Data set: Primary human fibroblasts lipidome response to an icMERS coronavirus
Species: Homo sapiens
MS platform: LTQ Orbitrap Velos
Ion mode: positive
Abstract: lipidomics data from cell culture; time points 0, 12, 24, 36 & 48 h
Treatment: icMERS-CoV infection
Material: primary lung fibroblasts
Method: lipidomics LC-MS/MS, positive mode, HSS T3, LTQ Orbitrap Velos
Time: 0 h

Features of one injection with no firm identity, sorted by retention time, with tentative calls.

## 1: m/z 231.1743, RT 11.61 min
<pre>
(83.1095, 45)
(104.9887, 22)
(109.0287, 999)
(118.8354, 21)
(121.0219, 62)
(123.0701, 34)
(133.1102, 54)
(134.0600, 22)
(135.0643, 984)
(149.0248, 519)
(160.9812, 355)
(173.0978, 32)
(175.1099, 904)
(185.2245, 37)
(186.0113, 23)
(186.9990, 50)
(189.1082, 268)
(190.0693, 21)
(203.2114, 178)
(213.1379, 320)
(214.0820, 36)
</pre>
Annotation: The ion is C16H23O+. A better scan would help confirm this. Much of the strong signal is not assigned to this ion.

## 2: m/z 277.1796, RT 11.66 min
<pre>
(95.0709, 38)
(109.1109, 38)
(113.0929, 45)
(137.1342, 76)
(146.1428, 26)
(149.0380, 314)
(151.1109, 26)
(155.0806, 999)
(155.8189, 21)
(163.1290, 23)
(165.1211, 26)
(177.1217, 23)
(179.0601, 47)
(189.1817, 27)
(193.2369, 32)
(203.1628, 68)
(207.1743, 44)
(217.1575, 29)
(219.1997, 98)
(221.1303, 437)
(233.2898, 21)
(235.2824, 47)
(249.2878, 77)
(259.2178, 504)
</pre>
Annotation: Ion formula probably C17H25O3+. Much of the strong signal is not assigned to this ion.

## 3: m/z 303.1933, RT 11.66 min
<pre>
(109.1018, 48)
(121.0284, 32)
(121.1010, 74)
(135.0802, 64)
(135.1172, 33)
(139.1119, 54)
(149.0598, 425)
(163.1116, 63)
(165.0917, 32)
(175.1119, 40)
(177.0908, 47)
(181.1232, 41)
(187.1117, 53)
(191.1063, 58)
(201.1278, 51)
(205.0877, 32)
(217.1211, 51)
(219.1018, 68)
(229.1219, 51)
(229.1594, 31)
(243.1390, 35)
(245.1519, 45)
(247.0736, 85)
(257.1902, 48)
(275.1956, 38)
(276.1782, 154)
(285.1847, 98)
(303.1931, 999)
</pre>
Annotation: Fragments with one fitting formula: 163.1116 C11H15O+, 139.1119 C9H15O+, 135.0802 C9H11O+, 121.1010 C9H13+, 109.1018 C8H13+.

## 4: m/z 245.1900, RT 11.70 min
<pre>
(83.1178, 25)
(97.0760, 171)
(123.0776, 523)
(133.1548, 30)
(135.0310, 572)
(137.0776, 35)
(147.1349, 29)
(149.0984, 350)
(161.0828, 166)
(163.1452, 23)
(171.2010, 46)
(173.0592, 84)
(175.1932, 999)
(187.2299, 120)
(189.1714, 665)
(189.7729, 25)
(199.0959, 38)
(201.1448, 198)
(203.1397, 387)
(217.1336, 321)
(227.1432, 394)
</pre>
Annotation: The ion is C17H25O+. A better scan would help confirm this. Much of the strong signal is not assigned to this ion.

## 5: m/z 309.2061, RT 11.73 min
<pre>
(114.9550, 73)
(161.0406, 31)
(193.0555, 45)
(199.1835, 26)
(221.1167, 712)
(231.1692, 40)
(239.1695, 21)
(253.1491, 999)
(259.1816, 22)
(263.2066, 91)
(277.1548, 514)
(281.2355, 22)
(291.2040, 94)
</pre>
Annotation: The ion is C18H29O4+. A better scan would help confirm this. Much of the strong signal is not assigned to this ion.

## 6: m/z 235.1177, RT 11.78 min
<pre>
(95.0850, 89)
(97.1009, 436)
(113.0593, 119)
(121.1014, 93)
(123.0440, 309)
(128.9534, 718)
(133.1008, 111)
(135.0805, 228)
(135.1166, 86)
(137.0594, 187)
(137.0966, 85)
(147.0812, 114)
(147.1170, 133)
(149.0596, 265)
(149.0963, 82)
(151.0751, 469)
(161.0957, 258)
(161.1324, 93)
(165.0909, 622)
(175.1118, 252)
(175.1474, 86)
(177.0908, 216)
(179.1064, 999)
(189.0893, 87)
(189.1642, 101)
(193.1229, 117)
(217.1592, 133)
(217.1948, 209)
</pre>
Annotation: Fragments with one fitting formula: 113.0593 C6H9O2+, 97.1009 C7H13+, 95.0850 C7H11+.

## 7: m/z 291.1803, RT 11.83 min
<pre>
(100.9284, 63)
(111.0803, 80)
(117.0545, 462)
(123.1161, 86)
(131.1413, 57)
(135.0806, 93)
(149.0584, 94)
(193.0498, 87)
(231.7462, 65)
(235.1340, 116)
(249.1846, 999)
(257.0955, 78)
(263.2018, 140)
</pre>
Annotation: Ion formula probably C14H27O6+. This ion alone may not settle the call.

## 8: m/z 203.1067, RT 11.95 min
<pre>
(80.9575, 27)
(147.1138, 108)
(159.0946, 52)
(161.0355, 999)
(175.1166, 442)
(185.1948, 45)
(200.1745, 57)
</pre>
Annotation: The ion is C13H15O2+. A better scan would help confirm this. Much of the strong signal is not assigned to this ion.

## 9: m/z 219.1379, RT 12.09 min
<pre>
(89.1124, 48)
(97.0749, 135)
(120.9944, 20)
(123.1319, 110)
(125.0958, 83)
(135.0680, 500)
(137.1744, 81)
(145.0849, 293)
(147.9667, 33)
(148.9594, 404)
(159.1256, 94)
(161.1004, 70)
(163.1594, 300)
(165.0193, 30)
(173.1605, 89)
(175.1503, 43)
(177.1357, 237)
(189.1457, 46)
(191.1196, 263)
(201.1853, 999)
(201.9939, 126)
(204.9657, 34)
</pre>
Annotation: The ion is C14H19O2+. A better scan would help confirm this. Much of the strong signal is not assigned to this ion.

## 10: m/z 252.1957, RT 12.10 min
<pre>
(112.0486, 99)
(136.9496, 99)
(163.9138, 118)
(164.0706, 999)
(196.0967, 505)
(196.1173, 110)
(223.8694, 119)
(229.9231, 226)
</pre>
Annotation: Ion formula probably C15H26NO2+. A better scan would help confirm this.

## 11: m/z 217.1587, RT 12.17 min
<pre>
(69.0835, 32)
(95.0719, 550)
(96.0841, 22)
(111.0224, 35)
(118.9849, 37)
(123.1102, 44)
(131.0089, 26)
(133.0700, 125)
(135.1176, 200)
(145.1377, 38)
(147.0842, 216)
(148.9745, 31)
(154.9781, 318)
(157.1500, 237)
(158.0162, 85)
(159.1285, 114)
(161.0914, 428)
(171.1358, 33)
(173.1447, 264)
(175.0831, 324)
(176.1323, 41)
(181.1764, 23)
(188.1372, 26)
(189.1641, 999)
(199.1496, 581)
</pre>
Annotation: Neutral losses: CO to 189.1641. Ion formula probably C15H21O+. Much of the strong signal is not assigned to this ion.

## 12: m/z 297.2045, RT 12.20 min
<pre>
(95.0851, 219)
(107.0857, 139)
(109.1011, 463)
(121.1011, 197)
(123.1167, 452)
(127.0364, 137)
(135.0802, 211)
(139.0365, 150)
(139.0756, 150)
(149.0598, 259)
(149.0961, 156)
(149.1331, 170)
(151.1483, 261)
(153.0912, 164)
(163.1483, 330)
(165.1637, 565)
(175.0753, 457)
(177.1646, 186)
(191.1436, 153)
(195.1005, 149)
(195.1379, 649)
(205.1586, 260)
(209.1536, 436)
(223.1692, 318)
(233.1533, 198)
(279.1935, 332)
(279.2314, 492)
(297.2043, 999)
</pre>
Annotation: Neutral losses: H2O to 279.1935. Fragments with one fitting formula: 165.1637 C12H21+, 163.1483 C12H19+, 151.1483 C11H19+, 123.1167 C9H15+, 109.1011 C8H13+.

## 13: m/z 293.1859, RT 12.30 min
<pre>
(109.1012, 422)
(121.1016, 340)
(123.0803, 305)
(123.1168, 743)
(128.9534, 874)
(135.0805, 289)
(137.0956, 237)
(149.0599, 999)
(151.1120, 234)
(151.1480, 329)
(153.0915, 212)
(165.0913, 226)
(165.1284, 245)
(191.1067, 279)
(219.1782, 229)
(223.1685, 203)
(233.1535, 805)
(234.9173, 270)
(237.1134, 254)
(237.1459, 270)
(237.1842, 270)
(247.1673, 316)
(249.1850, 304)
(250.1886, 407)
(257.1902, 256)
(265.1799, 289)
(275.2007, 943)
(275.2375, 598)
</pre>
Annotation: Ion formula probably C16H25N2O3+.

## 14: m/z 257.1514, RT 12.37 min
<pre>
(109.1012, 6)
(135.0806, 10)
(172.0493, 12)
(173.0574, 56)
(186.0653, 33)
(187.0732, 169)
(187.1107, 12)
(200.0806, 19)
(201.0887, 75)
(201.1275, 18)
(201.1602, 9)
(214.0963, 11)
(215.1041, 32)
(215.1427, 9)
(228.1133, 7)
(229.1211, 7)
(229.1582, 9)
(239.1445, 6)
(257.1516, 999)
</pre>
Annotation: Neutral losses: C3H6 to 215.1041, C4H8 to 201.0887. C15H22NaO2+; most likely C15H22O2 as [M+Na]+. No structure assigned. This ion alone may not settle the call.

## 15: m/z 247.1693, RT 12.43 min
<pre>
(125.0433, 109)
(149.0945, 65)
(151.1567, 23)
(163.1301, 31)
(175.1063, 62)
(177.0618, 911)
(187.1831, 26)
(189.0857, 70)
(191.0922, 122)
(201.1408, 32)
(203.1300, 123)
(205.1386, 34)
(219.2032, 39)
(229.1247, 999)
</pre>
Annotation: The ion is C16H23O2+. A better scan would help confirm this. Much of the strong signal is not assigned to this ion.

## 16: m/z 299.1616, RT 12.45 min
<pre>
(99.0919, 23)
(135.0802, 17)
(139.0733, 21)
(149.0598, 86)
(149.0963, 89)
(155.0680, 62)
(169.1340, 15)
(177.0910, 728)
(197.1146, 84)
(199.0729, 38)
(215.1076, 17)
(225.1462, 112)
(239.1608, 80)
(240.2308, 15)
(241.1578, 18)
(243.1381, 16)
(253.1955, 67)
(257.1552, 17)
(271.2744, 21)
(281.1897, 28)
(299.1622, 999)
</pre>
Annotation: Ion formula probably C17H24NaO3+. This ion alone may not settle the call.

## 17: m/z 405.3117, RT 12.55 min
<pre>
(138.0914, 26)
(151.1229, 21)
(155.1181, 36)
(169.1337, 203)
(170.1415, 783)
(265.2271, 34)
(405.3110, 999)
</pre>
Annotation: Fragments with one fitting formula: 169.1337 C9H17N2O+. Candidate ion formulas, none certain: C24H41N2O3+, score 0.68. If right, neutral C24H40N2O3, [M+H]+.

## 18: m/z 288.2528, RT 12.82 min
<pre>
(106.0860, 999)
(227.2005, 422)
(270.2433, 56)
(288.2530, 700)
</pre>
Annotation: Tentatively Lauryl diethanolamide, CCCCCCCCCCCC(=O)N(CCO)CCO or a related isomer (C16H33NO3, [M+H]+).
Possible structures for C16H33NO3 [M+H]+ (probability): Lauryl diethanolamide, CCCCCCCCCCCC(=O)N(CCO)CCO: 0.67 | other: 0.33

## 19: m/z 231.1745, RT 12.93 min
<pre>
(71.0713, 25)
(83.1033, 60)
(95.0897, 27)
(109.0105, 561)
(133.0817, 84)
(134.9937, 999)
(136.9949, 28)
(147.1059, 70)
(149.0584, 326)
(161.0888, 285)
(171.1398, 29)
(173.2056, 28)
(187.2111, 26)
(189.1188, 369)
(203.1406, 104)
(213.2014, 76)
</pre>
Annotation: The ion is C16H23O+. A better scan would help confirm this. Much of the strong signal is not assigned to this ion.
